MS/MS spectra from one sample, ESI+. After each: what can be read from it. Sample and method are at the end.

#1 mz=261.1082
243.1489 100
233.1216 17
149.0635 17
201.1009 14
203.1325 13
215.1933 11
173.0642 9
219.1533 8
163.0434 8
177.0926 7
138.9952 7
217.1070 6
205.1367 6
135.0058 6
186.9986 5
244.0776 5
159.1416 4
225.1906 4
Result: Ion formula probably C13H18NaO4+. A better scan would help confirm this. Much of the strong signal is not assigned to this ion. Retention time: 6.4 min.

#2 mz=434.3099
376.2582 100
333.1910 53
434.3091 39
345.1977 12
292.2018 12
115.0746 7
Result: Unknown. Retention time: 6.5 min.

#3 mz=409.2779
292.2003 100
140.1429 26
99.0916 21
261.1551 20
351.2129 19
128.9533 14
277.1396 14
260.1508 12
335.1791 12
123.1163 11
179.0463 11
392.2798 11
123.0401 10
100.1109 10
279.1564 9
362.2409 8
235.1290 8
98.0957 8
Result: Small ions: 140.1429 C9H18N+, 123.1163 C9H15+, 99.0916 C5H11N2+, 98.0957 C6H12N+. Candidate ion formulas, none certain: C21H37N4O4+ (60% of fragment height). Retention time: 6.7 min.

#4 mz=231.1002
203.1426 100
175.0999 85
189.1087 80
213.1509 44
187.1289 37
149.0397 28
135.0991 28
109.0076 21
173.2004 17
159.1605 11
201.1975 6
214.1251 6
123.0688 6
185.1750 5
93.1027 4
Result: The ion is C14H15O3+. A better scan would help confirm this. Much of the strong signal is not assigned to this ion. Retention time: 7.1 min.

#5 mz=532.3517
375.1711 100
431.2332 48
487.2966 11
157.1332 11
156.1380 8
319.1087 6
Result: Neutral losses: C2H7N to 487.2966. Small ions: 157.1332 C8H17N2O+, 156.1380 C9H18NO+. Retention time: 7.9 min.

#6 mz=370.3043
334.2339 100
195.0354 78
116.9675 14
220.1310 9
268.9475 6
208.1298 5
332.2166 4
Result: Ion formula probably C20H40N3O3+. A better scan would help confirm this. Much of the strong signal is not assigned to this ion. Retention time: 8.6 min.

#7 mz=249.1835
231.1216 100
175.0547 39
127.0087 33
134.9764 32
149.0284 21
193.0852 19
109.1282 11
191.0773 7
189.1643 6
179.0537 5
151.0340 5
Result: The ion is C16H25O2+. A better scan would help confirm this. Much of the strong signal is not assigned to this ion. Retention time: 8.7 min.

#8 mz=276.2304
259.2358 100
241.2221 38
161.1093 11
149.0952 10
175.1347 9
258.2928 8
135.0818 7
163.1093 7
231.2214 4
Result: The ion is C18H30NO+. A better scan would help confirm this. Much of the strong signal is not assigned to this ion. Retention time: 8.8 min.

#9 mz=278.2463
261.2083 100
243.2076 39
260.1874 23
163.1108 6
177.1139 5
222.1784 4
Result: Ion formula probably C18H32NO+. Retention time: 9.0 min.

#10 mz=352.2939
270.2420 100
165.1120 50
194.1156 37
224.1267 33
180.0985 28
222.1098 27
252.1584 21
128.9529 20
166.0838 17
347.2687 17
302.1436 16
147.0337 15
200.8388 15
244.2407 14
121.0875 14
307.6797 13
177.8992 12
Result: Ion formula probably C20H38N3O2+. A better scan would help confirm this. Retention time: 9.0 min.

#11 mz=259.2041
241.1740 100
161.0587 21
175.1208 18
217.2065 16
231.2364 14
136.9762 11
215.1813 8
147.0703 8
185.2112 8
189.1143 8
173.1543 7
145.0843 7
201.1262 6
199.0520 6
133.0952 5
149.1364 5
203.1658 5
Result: The ion is C18H27O+. A better scan would help confirm this. Much of the strong signal is not assigned to this ion. Retention time: 9.2 min.

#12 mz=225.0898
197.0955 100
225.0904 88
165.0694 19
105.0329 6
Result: [M+H-H2O]+ of C15H14O3; best candidate, uncertain: methyl 2-hydroxy-2,2-diphenylacetate, COC(=O)C(O)(c1ccccc1)c1ccccc1. Confidence 0.69. Retention time: 9.3 min.
Peak assignments: 225.0904 = precursor | 197.0955 = C14H13O+ | 165.0694 = C13H9+ | 105.0329 = C7H5O+
Structure candidates for C15H14O3 [M+H-H2O]+, most likely first: methyl 2-hydroxy-2,2-diphenylacetate, COC(=O)C(O)(c1ccccc1)c1ccccc1, p=69% | not listed, p=31%

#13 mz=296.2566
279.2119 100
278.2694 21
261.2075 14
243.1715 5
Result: Ion formula probably C18H34NO2+. Another ion of the same compound would help confirm this. Much of the strong signal is not assigned to this ion. Retention time: 9.3 min.

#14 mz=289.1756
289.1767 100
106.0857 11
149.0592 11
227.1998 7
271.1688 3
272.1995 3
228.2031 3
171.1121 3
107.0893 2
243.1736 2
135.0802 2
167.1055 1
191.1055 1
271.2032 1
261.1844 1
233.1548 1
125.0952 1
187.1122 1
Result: Small ions: 171.1121 C8H15N2O2+, 135.0802 C9H11O+, 106.0857 C4H12NO2+. Retention time: 9.6 min.

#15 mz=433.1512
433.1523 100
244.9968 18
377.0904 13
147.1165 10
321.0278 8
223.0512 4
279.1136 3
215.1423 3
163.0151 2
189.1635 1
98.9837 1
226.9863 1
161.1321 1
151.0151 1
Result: Neutral losses: C4H8 to 377.0904. Small ions: 161.1321 C12H17+, 147.1165 C11H15+. Candidate ion formulas, none certain: C19H31O7P2+ (100% of fragment height); C24H27NaO4P+ (100% of fragment height). Retention time: 9.7 min.

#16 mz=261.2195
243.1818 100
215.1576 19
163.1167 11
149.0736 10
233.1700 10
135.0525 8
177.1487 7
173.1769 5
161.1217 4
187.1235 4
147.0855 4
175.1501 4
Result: The ion is C18H29O+. A better scan would help confirm this. Much of the strong signal is not assigned to this ion. Retention time: 9.9 min.

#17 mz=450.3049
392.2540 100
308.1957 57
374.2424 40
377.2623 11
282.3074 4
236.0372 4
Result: Unassigned. Retention time: 9.9 min.

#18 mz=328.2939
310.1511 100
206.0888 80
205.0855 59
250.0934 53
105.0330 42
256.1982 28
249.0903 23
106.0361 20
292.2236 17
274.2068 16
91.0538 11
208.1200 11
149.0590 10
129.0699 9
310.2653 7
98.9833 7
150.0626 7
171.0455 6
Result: Small ions: 91.0538 C7H7+. Retention time: 10.0 min.

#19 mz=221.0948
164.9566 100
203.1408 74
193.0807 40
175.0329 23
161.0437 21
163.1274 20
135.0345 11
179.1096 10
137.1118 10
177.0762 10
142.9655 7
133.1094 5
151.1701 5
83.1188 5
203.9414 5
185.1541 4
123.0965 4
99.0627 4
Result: Ion formula probably C16H13O+. A better scan would help confirm this. Much of the strong signal is not assigned to this ion. Retention time: 10.3 min.

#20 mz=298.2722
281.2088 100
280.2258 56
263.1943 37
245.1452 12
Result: Ion formula probably C18H36NO2+. Much of the strong signal is not assigned to this ion. Retention time: 10.3 min.

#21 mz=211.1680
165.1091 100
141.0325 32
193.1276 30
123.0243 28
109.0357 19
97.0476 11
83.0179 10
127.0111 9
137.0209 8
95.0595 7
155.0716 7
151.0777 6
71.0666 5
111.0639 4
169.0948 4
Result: The ion is C13H23O2+. A better scan would help confirm this. Much of the strong signal is not assigned to this ion. Retention time: 10.3 min.

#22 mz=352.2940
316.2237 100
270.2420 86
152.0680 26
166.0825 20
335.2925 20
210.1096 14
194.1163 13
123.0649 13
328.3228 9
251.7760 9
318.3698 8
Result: Ion formula probably C20H38N3O2+. A better scan would help confirm this. Retention time: 10.6 min.

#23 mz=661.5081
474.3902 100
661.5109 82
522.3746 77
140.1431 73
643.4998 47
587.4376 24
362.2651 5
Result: Neutral losses: H2O to 643.4998. Small ions: 140.1431 C9H18N+. Candidate ion formulas, none certain: C37H70N2NaO6+ (98% of fragment height). Retention time: 10.9 min.

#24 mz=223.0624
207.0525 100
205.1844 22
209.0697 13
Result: Reads as siloxane background ion. A better scan would help confirm this. Confidence 0.93. Retention time: 10.9 min.

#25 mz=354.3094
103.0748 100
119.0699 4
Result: Reads as siloxane background ion. A better scan would help confirm this. Confidence 0.93. Retention time: 10.9 min.

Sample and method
Species: Homo sapiens
MS platform: LTQ Orbitrap Velos
Study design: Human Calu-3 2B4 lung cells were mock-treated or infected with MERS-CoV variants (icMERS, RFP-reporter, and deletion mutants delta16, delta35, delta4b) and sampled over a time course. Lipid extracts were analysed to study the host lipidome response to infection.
Treatment: mock infection
Time: 7 hours
Material: Calu-3 2B4 cells
Method: lipidomics, positive mode
Study: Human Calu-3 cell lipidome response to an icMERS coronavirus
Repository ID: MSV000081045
